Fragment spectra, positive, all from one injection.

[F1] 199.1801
60.0807 27 C3H10N+
74.0965 100 C4H12N+
95.0606 60 C5H7N2+
96.0634 51
100.0759 27 C5H10NO+ (loss of C6H13N)
129.8561 20
182.8781 21
199.1808 31 C11H23N2O+ (precursor)
Annotation: Ion C11H23N2O+, likely [M+H]+ of C11H22N2O; structure open. (p = 0.85) The spectrum may be mixed. RT = 623 s Energy setting: 50.

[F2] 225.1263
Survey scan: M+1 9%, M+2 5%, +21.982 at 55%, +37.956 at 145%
58.0651 100 C3H8N+
155.0600 25
168.0691 52 C5H14NO3S+ (loss of C3H7N)
205.8671 24
225.1269 31 C8H21N2O3S+ (precursor)
Annotation: Ion formula probably C8H21N2O3S+. (p = 0.87). RT = 619 s Energy setting: 50.

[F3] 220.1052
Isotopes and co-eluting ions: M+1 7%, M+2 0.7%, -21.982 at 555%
53.0584 8
57.0571 9
70.8949 7
117.0421 17 C5H6N2Na+
133.0368 58 C5H6N2NaO+ (loss of C4H9NO)
138.1026 10 C7H12N3+ (loss of C2H3NaO2)
146.0688 100 C6H9N3Na+ (loss of C3H6O2)
161.0926 28
176.1163 9 C8H15N3Na+ (loss of CO2)
220.1053 25 C9H15N3NaO2+ (precursor)
Annotation: Tentatively Hercynine, C[N+](C)(C)C(Cc1cnc[nH]1)C(=O)[O-] (C9H15N3O2, [M+Na]+). (p = 0.58). RT = 619 s Energy setting: 50.
Chance of each structure for C9H15N3O2 [M+Na]+: Hercynine, C[N+](C)(C)C(Cc1cnc[nH]1)C(=O)[O-] (0.58) | other (0.42)

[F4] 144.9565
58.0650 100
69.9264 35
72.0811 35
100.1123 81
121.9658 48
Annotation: Likely inorganic or metal-containing ion. A better scan would help confirm this. (p = 0.78) The spectrum may be mixed. RT = 623 s Energy setting: 50.

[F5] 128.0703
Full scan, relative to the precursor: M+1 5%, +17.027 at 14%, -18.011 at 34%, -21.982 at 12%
40.9047 16
45.9551 18
49.0615 16
82.0648 79 C5H8N+ (loss of CH2O2)
128.0703 100 C6H10NO2+ (precursor)
Annotation: Ion C6H10NO2+, likely [M+H]+ of C6H9NO2; structure open. (p = 0.72). RT = 624 s Energy setting: 50.
Chance of each structure for C6H9NO2 [M+H]+: 2,3,4,5-tetrahydropyridine-2-carboxylic acid, O=C(O)C1CCCC=N1 (0.10) | 4-Methylene-proline, C=C1CNC(C(=O)O)C1 (0.04) | other (0.86)

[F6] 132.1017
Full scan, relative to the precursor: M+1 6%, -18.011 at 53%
44.0495 12 C2H6N+ (loss of C4H8O2)
69.0699 10 C5H9+ (loss of CH5NO2)
86.0963 100 C5H12N+ (loss of CH2O2)
113.9724 4
Annotation: [M+H]+ of C6H13NO2; probably Leucine, CC(C)CC(N)C(=O)O or a near isomer. Likely class: Carboxylic acids and derivatives. (p = 0.82). RT = 622 s Energy setting: 50.
Chance of each structure for C6H13NO2 [M+H]+: Leucine, CC(C)CC(N)C(=O)O (0.82) | other (0.18)

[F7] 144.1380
72.0809 100 C4H10N+ (loss of C4H8O)
77.9066 21
80.0798 20
98.0600 40
Annotation: Ion C8H18NO+, likely [M+H]+ of C8H17NO; structure open. (p = 0.81) The spectrum may be mixed. RT = 620 s Energy setting: 50.

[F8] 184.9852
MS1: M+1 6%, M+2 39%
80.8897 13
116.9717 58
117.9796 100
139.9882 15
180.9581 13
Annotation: Likely inorganic or metal-containing ion. (p = 0.65). RT = 619 s Energy setting: 50.

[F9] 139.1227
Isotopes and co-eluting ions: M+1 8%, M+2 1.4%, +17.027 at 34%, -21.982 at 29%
42.0338 5 C2H4N+ (loss of C6H11N)
70.0650 10 C4H8N+ (loss of C4H7N)
92.1100 13
97.0756 7 C5H9N2+ (loss of C3H6)
98.0962 11 C6H12N+ (loss of C2H3N)
110.0838 4
111.0913 11 C6H11N2+ (loss of C2H4)
121.0396 7
139.1228 100 C8H15N2+ (precursor)
Annotation: Composition C8H15N2+; not identified further. (p = 0.99). RT = 622 s Energy setting: 50.

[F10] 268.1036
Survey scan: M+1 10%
68.0329 21
68.9540 19
81.9401 22
136.0615 100 C5H6N5+
Annotation: Ion formula probably C10H14N5O4+. (p = 0.89). RT = 623 s Energy setting: 50.
Chance of each structure for C10H13N5O4 [M+H]+: 2-(hydroxymethyl)-5-(2-imino-1H-purin-9-yl)oxolane-3,4-diol, N=c1nc2c(c[nH]1)ncn2C1OC(CO)C(O)C1O (0.15) | Adenosine, Nc1ncnc2c1ncn2C1OC(CO)C(O)C1O (0.05) | 2-(6-aminopurin-9-yl)oxane-3,4,5-triol, Nc1ncnc2c1ncn2C1OCC(O)C(O)C1O (0.03) | other (0.77)

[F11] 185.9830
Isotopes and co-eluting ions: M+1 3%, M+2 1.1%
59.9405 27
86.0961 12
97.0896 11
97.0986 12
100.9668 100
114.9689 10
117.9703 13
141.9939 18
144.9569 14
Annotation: Likely inorganic or metal-containing ion. (p = 0.80). RT = 621 s Energy setting: 50.

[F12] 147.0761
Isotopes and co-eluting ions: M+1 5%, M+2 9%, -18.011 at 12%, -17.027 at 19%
41.0382 12 C3H5+
43.0704 12
72.0809 13 C4H10N+ (loss of CHNO3)
73.0843 30
84.0443 100 C4H6NO+ (loss of CH5NO2)
92.8762 13
130.0495 37 C5H8NO3+ (loss of NH3)
Annotation: Likely Glutamine, NC(=O)CCC(N)C(=O)O (C5H10N2O3, [M+H]+). Likely class: Carboxylic acids and derivatives. (p = 0.88). RT = 619 s Energy setting: 50.
Chance of each structure for C5H10N2O3 [M+H]+: Glutamine, NC(=O)CCC(N)C(=O)O (0.88) | other (0.12)

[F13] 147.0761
64.9272 27
72.0801 25 C4H10N+ (loss of CHNO3)
84.0443 100 C4H6NO+ (loss of CH5NO2)
93.8655 25
123.9647 26
130.0503 58 C5H8NO3+ (loss of NH3)
Annotation: Likely Glutamine, NC(=O)CCC(N)C(=O)O (C5H10N2O3, [M+H]+). Likely class: Carboxylic acids and derivatives. (p = 0.88) The spectrum may be mixed. RT = 624 s Energy setting: 50.
Chance of each structure for C5H10N2O3 [M+H]+: Glutamine, NC(=O)CCC(N)C(=O)O (0.88) | other (0.12)

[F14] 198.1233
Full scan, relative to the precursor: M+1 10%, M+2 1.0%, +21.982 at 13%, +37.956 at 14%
60.0807 24 C3H10N+ protonated trimethylamine
68.0492 7 C4H6N+
95.0602 100 C5H7N2+
154.1337 21 C8H16N3+ (loss of CO2)
198.1236 5 C9H16N3O2+ (precursor)
Annotation: Likely Hercynine, C[N+](C)(C)C(Cc1cnc[nH]1)C(=O)[O-] (C9H15N3O2, [M+H]+). Likely class: Carboxylic acids and derivatives. (p = 0.71). RT = 622 s Energy setting: 50.
Chance of each structure for C9H15N3O2 [M+H]+: Hercynine, C[N+](C)(C)C(Cc1cnc[nH]1)C(=O)[O-] (0.71) | other (0.29)

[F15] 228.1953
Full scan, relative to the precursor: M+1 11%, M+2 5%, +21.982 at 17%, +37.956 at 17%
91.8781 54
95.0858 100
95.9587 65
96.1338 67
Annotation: Composition C13H26NO2+; not identified further. RT = 620 s Energy setting: 50.

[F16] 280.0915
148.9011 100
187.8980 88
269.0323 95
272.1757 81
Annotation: Composition C8H20NNaO6P+; not identified further. This ion alone may not settle the call. Much of the strong signal is not assigned to this ion. The spectrum may be mixed. RT = 620 s Energy setting: 50.

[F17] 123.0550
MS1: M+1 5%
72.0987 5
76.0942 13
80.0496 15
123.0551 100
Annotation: Ion C6H7N2O+, likely [M+H]+ of C6H6N2O; structure open. RT = 619 s Energy setting: 50.

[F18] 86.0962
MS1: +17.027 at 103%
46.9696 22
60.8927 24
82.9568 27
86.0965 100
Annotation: Ion formula probably C5H12N+. Possibly formed in the source. RT = 619 s Energy setting: 50.

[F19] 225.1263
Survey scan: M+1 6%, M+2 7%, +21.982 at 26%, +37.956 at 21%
58.0652 100 C3H8N+
80.0876 41
165.1421 32
168.0691 56 C5H14NO3S+ (loss of C3H7N)
193.9646 39
200.2275 33
225.1279 41 C8H21N2O3S+ (precursor)
Annotation: Composition C8H21N2O3S+; not identified further. A better scan would help confirm this. (p = 0.95). RT = 624 s Energy setting: 50.

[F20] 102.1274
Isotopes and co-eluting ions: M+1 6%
46.0652 7 C2H8N+ (loss of C4H8)
46.9480 5
58.0651 6 C3H8N+ (loss of C3H8)
74.0963 17 C4H12N+ (loss of C2H4)
102.1276 100 C6H16N+ (precursor)
Annotation: Likely Triethylamine, CCN(CC)CC (C6H15N, [M+H]+). Likely class: Organonitrogen compounds. (p = 0.71). RT = 620 s Energy setting: 50.
Chance of each structure for C6H15N [M+H]+: Triethylamine, CCN(CC)CC (0.71) | other (0.29)

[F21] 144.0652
72.0805 100 C4H10N+ (loss of C2O3)
98.0597 22 C5H8NO+ (loss of CH2O2)
99.8562 17
126.0546 20 C6H8NO2+ (loss of H2O)
144.0656 74 C6H10NO3+ (precursor)
Annotation: Ion C6H10NO3+, likely [M+H]+ of C6H9NO3; structure open. (p = 0.84) The spectrum may be mixed. RT = 623 s Energy setting: 50.
Chance of each structure for C6H9NO3 [M+H]+: Trimethadione, CN1C(=O)OC(C)(C)C1=O (0.38) | 5,6-dimethylmorpholine-2,3-dione, CC1NC(=O)C(=O)OC1C (0.05) | other (0.57)

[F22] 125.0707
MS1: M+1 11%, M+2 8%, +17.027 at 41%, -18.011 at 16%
69.0448 26 C3H5N2+ (loss of C3H4O)
74.9152 20
107.0605 54 C6H7N2+ (loss of H2O)
125.0713 100 C6H9N2O+ (precursor)
Annotation: Ion C6H9N2O+, likely [M+H]+ of C6H8N2O; structure open. (p = 0.79). RT = 619 s Energy setting: 50.
Chance of each structure for C6H8N2O [M+H]+: 1-(1H-pyrazol-5-yl)propan-1-one, CCC(=O)c1ccn[nH]1 (0.15) | 1-(1H-imidazol-2-yl)cyclopropan-1-ol, OC1(c2ncc[nH]2)CC1 (0.05) | other (0.80)

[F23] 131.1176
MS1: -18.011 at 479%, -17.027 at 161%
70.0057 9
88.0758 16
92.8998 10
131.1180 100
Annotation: Composition C6H15N2O+; not identified further. Possibly formed in the source. RT = 620 s Energy setting: 50.

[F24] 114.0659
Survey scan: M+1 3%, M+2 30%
43.0178 5 C2H3O+ (loss of C2H5N3)
44.0494 97 C2H6N+ (loss of C2H2N2O)
58.0650 4 C3H8N+ (loss of CN2O)
72.0808 20
78.0806 4
86.0603 5
86.0714 10 C3H8N3+ (loss of CO)
114.0658 100 C4H8N3O+ (precursor)
Annotation: Likely Creatinine, CN1CC(=O)NC1=N (C4H7N3O, [M+H]+). Likely class: Carboxylic acids and derivatives. (p = 0.87). RT = 620 s Energy setting: 50.
Chance of each structure for C4H7N3O [M+H]+: Creatinine, CN1CC(=O)NC1=N (0.87) | other (0.13)

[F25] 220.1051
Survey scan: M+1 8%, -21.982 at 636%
94.8611 19
118.0861 18 C5H12NO2+
133.0370 59 C5H6N2NaO+ (loss of C4H9NO)
146.0689 100 C6H9N3Na+ (loss of C3H6O2)
Annotation: Ion formula probably C9H15N3NaO2+. (p = 0.52). RT = 623 s Energy setting: 50.

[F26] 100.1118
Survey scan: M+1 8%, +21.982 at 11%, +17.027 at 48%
55.0543 22 C4H7+ (loss of C2H7N)
72.0810 8 C4H10N+ (loss of C2H4)
100.1119 100 C6H14N+ (precursor)
Annotation: Ion C6H14N+, likely [M+H]+ of C6H13N; structure open. (p = 0.87). RT = 622 s Energy setting: 50.

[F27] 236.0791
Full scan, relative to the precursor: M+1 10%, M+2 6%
149.0114 100 C5H6KN2O+ (loss of C4H9NO)
162.0420 50 C6H9KN3+ (loss of C3H6O2)
177.0667 44
236.0804 72 C9H15KN3O2+ (precursor)
Annotation: Tentatively Hercynine, C[N+](C)(C)C(Cc1cnc[nH]1)C(=O)[O-] (C9H15N3O2, [M+K]+). Likely class: Carboxylic acids and derivatives. This ion alone may not settle the call. (p = 0.65). RT = 619 s Energy setting: 50.

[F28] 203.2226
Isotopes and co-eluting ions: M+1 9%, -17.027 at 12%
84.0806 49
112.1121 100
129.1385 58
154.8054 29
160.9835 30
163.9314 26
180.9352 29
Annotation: Composition C10H27N4+; not identified further. A better scan would help confirm this. Much of the strong signal is not assigned to this ion. RT = 623 s Energy setting: 50.

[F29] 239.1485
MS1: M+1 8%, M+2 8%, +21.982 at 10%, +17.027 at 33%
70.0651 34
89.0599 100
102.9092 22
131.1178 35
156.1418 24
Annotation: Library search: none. No formula scored well. Low-mass fragments fit 131.1178 C6H15N2O+, 89.0599 C4H9O2+, 70.0651 C4H8N+. RT = 622 s Energy setting: 50.

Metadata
Organism or sample type: Homo sapiens (uninfected)
Instrument: Thermo Orbitrap Exploris 240
Sample metadata: time: 12 h; dose: 41 µM; health: uninfected; material: red blood cells; chromatography: HILIC; Atlantis Premier BEH Z-HILIC (100 x 2.1mm, 1.7um)
Study: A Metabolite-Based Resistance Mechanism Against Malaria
